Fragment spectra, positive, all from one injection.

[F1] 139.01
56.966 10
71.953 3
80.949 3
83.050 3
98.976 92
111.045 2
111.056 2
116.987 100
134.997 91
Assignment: Reads as inorganic or metal-containing ion. Eluted at 10.6 min.

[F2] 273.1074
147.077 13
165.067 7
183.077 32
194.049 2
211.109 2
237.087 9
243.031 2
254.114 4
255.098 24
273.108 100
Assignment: Small ions: 147.077 C5H11N2O3+. Formula: undetermined. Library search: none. Eluted at 10.6 min.

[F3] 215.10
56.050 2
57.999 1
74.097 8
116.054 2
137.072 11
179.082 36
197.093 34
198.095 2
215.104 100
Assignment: Small ions: 74.097 C4H12N+, 56.050 C3H6N+. Formula: undetermined. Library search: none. Eluted at 10.6 min.

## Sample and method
Sample origin: Burkholderia_sp
MS platform: Q Exactive
Preparation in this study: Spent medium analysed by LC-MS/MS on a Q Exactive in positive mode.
Run details: strain: URHA0054; treatment: bacterial isolate incubation in plant exudates; method: Q Exactive, positive mode, LC-MS/MS; material: spent medium
Dataset: Avena isolates exudates uptake
Keywords: Avena, isolates, exudates, uptake
